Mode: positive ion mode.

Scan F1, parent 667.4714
strong (>30%): 59.061 [C2H7N2+]
medium (5-30%): 119.086 [C9H11+] 91.930
ID: Tentative composition C40H63N2O6+. This ion alone may not settle the call. Confidence 0.53. tR 364 s.

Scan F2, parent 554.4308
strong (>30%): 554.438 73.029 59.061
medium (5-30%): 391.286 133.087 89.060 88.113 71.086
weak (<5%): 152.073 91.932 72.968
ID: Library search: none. Candidate ion formulas, none certain: C34H56N3O3+ 0.16. By mass alone: 89.060 C4H9O2+, 88.113 C5H14N+, 73.029 C3H5O2+, 71.086 C5H11+, 59.061 C2H7N2+. Possible markers: 89.060 (polyethylene glycol unit). tR 364 s.

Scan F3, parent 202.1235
strong (>30%): 202.123 [C13H16NO+ precursor] 174.092 [C11H12NO+]
weak (<5%): 175.095 173.084
ID: Tentatively 6-ethoxy-2,4-dimethylquinoline, CCOc1ccc2nc(C)cc(C)c2c1 (C13H15NO, [M+H]+). Confidence 0.66. tR 365 s.
Structure candidates for C13H15NO [M+H]+, most likely first: 6-ethoxy-2,4-dimethylquinoline, CCOc1ccc2nc(C)cc(C)c2c1, p=66% | none of these, p=34%

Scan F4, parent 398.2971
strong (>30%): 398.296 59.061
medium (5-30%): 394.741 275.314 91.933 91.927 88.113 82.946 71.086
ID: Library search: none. No formula scored well. By mass alone: 88.113 C5H14N+, 71.086 C5H11+, 59.061 C2H7N2+. tR 366 s.

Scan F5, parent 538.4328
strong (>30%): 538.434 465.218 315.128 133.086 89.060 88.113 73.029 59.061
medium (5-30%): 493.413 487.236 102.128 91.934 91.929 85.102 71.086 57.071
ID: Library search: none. No formula scored well. Neutral losses: CH3NO to 493.413. By mass alone: 102.128 C6H16N+, 89.060 C4H9O2+, 88.113 C5H14N+, 85.102 C6H13+, 73.029 C3H5O2+, 71.086 C5H11+, 59.061 C2H7N2+, 57.071 C4H9+. Possible markers: 89.060 (polyethylene glycol unit). tR 366 s.

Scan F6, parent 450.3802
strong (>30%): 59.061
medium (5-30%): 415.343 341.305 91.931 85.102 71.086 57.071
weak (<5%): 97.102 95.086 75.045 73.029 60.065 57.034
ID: Tentative composition C24H52NO6+. Some main peaks are unassigned, so the spectrum may be mixed. tR 367 s.

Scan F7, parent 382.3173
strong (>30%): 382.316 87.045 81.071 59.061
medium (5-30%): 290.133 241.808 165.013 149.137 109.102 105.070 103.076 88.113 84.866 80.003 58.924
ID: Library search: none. Candidate ion formulas, none certain: C20H40N5O2+ 0.23. By mass alone: 109.102 C8H13+, 105.070 C8H9+, 88.113 C5H14N+, 87.045 C4H7O2+, 81.071 C6H9+, 59.061 C2H7N2+. tR 367 s.

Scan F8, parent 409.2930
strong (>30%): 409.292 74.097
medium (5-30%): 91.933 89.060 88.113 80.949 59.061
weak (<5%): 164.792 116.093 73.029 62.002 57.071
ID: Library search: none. Candidate ion formulas, none certain: C20H37N6O3+ 0.09. By mass alone: 89.060 C4H9O2+, 88.113 C5H14N+, 74.097 C4H12N+, 59.061 C2H7N2+. tR 367 s.

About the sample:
Organism: Homo sapiens
Instrument: Q-Exactive
Preparation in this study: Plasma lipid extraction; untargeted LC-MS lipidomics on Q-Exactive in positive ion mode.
Method: positive mode LC-MS, Q-Exactive
Material: plasma
Clinical group: early-stage lung cancer
Study: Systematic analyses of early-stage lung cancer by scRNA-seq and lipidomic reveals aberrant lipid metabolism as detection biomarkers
